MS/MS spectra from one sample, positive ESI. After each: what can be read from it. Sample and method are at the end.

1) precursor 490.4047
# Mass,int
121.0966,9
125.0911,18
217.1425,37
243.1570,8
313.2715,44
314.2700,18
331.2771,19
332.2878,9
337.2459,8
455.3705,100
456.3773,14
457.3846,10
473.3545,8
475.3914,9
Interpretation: Ion formula probably C27H56NO6+. RT 7.9 min.
Peaks:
455.3705 C27H51O5+
314.2700 C18H36NO3+
313.2715 C19H37O3+
243.1570 C13H23O4+
217.1425 C11H21O4+

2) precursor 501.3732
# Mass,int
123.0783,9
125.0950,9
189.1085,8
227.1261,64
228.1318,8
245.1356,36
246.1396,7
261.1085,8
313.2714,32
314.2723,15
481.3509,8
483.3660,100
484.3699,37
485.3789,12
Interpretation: Ion formula probably C28H53O7+. RT 7.8 min.
Peaks:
483.3660 C28H51O6+
313.2714 C19H37O3+
245.1356 C12H21O5+
227.1261 C12H19O4+
125.0950 C8H13O+
123.0783 C8H11O+

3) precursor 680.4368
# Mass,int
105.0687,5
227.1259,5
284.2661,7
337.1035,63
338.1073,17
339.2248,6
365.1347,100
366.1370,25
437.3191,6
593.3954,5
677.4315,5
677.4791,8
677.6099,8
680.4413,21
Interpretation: Likely formula C37H58O10 ([M+NH4]+, ion C37H62NO10+). A better scan would help confirm this. RT 8.1 min.
Peaks:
593.3954 C34H57O8+
437.3191 C26H45O5+
337.1035 C20H17O5+
227.1259 C12H19O4+
105.0687 C8H9+

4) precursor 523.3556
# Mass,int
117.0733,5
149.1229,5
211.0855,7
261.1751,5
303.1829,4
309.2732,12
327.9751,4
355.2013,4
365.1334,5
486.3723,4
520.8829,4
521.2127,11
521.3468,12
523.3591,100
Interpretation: Ion formula C28H52NaO7+; adduct and structure open. This ion alone may not settle the call. RT 7.8 min.

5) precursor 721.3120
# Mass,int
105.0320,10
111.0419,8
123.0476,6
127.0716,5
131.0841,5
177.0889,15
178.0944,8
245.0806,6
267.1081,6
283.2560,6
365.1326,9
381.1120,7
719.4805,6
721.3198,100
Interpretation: Ion formula probably C38H50NaO12+. A better scan would help confirm this. RT 7.3 min.
Peaks:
721.3198 C38H50NaO12+ (precursor)
267.1081 C10H19O8+
245.0806 C14H13O4+
127.0716 C5H12NaO2+

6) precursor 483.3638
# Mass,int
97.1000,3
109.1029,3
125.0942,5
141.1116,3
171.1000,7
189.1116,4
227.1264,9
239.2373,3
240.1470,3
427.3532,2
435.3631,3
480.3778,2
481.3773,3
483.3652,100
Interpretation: Ion formula probably C28H51O6+. Possibly formed in the source. RT 7.8 min.

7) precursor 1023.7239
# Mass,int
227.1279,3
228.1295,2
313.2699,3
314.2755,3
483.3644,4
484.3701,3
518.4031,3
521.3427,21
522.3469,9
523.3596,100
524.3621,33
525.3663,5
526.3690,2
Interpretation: Ion formula probably C56H104NaO14+. Some main peaks are unassigned, so the spectrum may be mixed. RT 7.8 min.

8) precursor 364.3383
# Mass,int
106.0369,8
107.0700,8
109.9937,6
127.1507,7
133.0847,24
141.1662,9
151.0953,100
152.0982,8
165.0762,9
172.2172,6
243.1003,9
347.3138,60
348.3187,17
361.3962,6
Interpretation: Likely formula C20H42O4 ([M+NH4]+, ion C20H46NO4+). A better scan would help confirm this. RT 7.4 min.
Candidates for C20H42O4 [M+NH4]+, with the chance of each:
2-[2-(2-tetradecoxyethoxy)ethoxy]ethanol, CCCCCCCCCCCCCCOCCOCCOCCO (0.36)
CC(C)CCCCCCCCCCCOCCOCCOCCO (in silico) (0.03)
other (0.61)
Peaks:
347.3138 C20H43O4+
151.0953 C6H15O4+
107.0700 C4H11O3+

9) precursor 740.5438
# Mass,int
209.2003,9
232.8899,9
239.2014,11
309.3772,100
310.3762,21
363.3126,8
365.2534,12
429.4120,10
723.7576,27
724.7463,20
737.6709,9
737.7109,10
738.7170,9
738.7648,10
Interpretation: Ion formula probably C38H78NO12+. A better scan would help confirm this. Some main peaks are unassigned, so the spectrum may be mixed. RT 7.7 min.

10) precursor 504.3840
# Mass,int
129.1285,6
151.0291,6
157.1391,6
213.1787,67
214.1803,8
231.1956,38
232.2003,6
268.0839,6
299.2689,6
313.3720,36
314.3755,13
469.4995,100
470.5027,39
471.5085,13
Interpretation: Ion formula probably C27H54NO7+. A better scan would help confirm this. Some main peaks are unassigned, so the spectrum may be mixed. RT 7.7 min.

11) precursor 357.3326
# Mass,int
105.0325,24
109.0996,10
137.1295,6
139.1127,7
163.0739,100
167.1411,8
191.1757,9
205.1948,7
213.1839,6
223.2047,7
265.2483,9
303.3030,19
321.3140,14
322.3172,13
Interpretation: Likely formula C22H44O3 ([M+H]+, ion C22H45O3+). RT 7.6 min.

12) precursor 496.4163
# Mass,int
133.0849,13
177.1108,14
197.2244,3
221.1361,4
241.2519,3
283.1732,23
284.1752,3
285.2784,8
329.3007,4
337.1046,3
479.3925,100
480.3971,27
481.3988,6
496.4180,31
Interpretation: [M+NH4]+ of C26H54O7; a weak lead is 3,6,9,12,15,18-Hexaoxadotriacontan-1-ol, CCCCCCCCCCCCCCOCCOCCOCCOCCOCCOCCO or something close to it. Class: Organooxygen compounds. RT 7.3 min.
Candidates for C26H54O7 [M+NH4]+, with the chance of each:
3,6,9,12,15,18-Hexaoxadotriacontan-1-ol, CCCCCCCCCCCCCCOCCOCCOCCOCCOCCOCCO (0.66)
other (0.34)
Peaks:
496.4180 C26H58NO7+ (precursor)
479.3925 C26H55O7+
283.1732 C12H27O7+

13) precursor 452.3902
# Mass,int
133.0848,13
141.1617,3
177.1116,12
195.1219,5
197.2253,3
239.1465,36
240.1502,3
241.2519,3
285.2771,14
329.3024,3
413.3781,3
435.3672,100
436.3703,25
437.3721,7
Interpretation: [M+NH4]+ of C24H50O6; a weak lead is CCCCCCCCCCCCCCOCCOCCOCCOCCOCCO or something close to it. RT 7.4 min.
Candidates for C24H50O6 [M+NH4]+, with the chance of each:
CCCCCCCCCCCCCCOCCOCCOCCOCCOCCO (0.63)
other (0.37)
Peaks:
435.3672 C24H51O6+
239.1465 C10H23O6+
195.1219 C8H19O5+

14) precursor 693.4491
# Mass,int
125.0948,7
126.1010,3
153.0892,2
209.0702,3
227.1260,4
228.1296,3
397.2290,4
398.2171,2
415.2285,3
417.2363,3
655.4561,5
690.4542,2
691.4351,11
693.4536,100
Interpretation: Ion formula C37H66NaO10+; adduct and structure open. This ion alone may not settle the call. RT 8.2 min.

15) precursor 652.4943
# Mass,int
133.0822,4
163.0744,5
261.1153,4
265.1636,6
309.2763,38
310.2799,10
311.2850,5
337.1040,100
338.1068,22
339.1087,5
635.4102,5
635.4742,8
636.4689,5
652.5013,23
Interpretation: Ion formula C34H70NO10+; adduct and structure open. A better scan would help confirm this. RT 7.7 min.

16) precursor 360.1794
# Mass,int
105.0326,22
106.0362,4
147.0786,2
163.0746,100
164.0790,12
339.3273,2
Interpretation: Likely Di(propylene glycol) dibenzoate, CC(COCC(C)OC(=O)c1ccccc1)OC(=O)c1ccccc1 or a close isomer (C20H22O5, [M+NH4]+). RT 7.6 min.
Candidates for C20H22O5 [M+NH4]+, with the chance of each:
Di(propylene glycol) dibenzoate, CC(COCC(C)OC(=O)c1ccccc1)OC(=O)c1ccccc1 (0.34)
2-(2-benzoyloxypropoxy)propyl benzoate, CC(COC(=O)c1ccccc1)OCC(C)OC(=O)c1ccccc1 (0.14)
2-(1-benzoyloxypropan-2-yloxy)propyl benzoate, CC(COC(=O)c1ccccc1)OC(C)COC(=O)c1ccccc1 (0.06)
3-(3-benzoyloxypropoxy)propyl benzoate, O=C(OCCCOCCCOC(=O)c1ccccc1)c1ccccc1 (0.04)
other (0.42)
Peaks:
163.0746 C10H11O2+
105.0326 C7H5O+

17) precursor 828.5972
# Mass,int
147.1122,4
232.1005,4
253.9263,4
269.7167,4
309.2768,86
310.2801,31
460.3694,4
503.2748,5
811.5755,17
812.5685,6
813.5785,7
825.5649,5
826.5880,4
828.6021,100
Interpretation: [M+NH4]+ of C42H82O14; a weak lead is CCCCCCCCC=CCCCCCCCC(=O)OCCOCCOCCOCCOCCOCCOCCOCCOCCOCCOCCOCCO or something close to it. A better scan would help confirm this. RT 7.6 min.
Candidates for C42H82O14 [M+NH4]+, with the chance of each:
CCCCCCCCC=CCCCCCCCC(=O)OCCOCCOCCOCCOCCOCCOCCOCCOCCOCCOCCOCCO (0.50)
CCCCCCCCC=CCCCCCCCC(=O)C(O)COCCOCCOCCOCCOCCOCCOCCOCCOCCOCCOCCO (0.04)
other (0.46)
Peaks:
828.6021 C42H86NO14+ (precursor)
812.5685 C41H82NO14+
811.5755 C42H83O14+
309.2768 C20H37O2+

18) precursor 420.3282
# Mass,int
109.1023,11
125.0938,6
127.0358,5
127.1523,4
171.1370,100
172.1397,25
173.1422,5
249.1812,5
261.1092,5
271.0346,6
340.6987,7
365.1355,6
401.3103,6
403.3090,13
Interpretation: [M+NH4]+ of C22H42O6, probably Triethylene glycol bis(2-ethylhexanoate), CCCCC(CC)C(=O)OCCOCCOCCOC(=O)C(CC)CCCC. RT 7.4 min.
Candidates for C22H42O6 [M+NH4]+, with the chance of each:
Triethylene glycol bis(2-ethylhexanoate), CCCCC(CC)C(=O)OCCOCCOCCOC(=O)C(CC)CCCC (0.71)
other (0.29)
Peaks:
171.1370 C10H19O2+
125.0938 C8H13O+
109.1023 C8H13+

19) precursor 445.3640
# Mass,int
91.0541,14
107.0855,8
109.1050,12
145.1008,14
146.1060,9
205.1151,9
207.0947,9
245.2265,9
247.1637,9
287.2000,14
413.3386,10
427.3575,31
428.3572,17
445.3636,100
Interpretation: Ion formula probably C29H49O3+. A better scan would help confirm this. RT 8.0 min.

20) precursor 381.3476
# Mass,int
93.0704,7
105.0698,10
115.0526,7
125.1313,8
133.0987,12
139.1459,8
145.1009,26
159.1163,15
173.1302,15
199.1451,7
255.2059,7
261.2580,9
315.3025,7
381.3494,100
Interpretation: Ion formula probably C28H45+. A better scan would help confirm this. RT 8.2 min.
Peaks:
381.3494 C28H45+ (precursor)
315.3025 C23H39+
261.2580 C19H33+
199.1451 C15H19+
173.1302 C13H17+
159.1163 C12H15+
145.1009 C11H13+
139.1459 C10H19+
133.0987 C10H13+
125.1313 C9H17+
115.0526 C9H7+
105.0698 C8H9+
93.0704 C7H9+

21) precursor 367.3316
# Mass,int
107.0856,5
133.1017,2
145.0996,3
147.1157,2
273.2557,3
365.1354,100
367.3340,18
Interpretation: Ion formula probably C27H43+. A better scan would help confirm this. Some main peaks are unassigned, so the spectrum may be mixed. RT 8.0 min.

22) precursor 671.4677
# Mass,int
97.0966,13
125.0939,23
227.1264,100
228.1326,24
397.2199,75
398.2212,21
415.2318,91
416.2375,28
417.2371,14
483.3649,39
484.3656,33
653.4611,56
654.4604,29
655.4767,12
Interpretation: Ion formula probably C37H67O10+. RT 8.3 min.
Peaks:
653.4611 C37H65O9+
483.3649 C28H51O6+
415.2318 C21H35O8+
397.2199 C21H33O7+
227.1264 C12H19O4+
125.0939 C8H13O+

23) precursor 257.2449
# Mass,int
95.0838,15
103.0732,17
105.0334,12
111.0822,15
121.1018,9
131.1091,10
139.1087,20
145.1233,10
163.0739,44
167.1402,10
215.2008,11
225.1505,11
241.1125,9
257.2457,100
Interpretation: Ion formula probably C16H33O2+. A better scan would help confirm this. RT 7.6 min.

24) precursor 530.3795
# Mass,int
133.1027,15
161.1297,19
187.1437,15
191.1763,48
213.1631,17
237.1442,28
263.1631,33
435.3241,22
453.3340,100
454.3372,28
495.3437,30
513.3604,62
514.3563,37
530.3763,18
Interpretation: Ion formula probably C32H52NO5+. A better scan would help confirm this. RT 7.6 min.
Peaks:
530.3763 C32H52NO5+ (precursor)
513.3604 C32H49O5+
495.3437 C32H47O4+
453.3340 C30H45O3+
435.3241 C30H43O2+
263.1631 C16H23O3+
213.1631 C16H21+
191.1763 C14H23+
161.1297 C12H17+

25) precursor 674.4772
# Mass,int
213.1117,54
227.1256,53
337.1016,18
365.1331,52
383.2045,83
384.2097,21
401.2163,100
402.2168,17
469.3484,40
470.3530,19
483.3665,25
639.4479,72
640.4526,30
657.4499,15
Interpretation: Ion formula probably C36H68NO10+. RT 8.1 min.
Peaks:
657.4499 C36H65O10+
639.4479 C36H63O9+
483.3665 C28H51O6+
469.3484 C27H49O6+
401.2163 C20H33O8+
227.1256 C12H19O4+
213.1117 C11H17O4+

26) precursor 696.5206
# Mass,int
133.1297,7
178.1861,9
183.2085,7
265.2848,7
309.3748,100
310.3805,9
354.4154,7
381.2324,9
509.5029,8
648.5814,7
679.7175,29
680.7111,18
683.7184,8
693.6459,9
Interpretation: Ion formula probably C36H74NO11+. A better scan would help confirm this. Some main peaks are unassigned, so the spectrum may be mixed. RT 7.7 min.

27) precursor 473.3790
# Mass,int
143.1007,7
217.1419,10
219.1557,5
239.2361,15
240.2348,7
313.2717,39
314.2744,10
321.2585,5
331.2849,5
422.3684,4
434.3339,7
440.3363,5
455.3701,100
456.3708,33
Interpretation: Ion formula probably C27H53O6+. RT 7.9 min.
Peaks:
455.3701 C27H51O5+
331.2849 C19H39O4+
321.2585 C17H37O5+
313.2717 C19H37O3+
239.2361 C16H31O+
219.1557 C11H23O4+
217.1419 C11H21O4+

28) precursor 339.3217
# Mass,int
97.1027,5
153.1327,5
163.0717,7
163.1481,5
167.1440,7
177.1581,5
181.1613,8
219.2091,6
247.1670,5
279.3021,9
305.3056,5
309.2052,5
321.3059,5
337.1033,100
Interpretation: Ion formula probably C22H43O2+. A better scan would help confirm this. Some main peaks are unassigned, so the spectrum may be mixed. RT 7.6 min.

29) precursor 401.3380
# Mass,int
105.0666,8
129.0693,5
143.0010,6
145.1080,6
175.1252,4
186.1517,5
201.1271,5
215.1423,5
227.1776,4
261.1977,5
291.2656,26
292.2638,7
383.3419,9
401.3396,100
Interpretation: Ion formula probably C27H45O2+. A better scan would help confirm this. RT 8.1 min.

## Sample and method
Sample origin: Homo sapiens
Acquired on: maXis
Preparation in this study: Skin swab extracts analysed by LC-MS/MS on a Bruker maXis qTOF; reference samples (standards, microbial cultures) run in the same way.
Material: skin swab
Project: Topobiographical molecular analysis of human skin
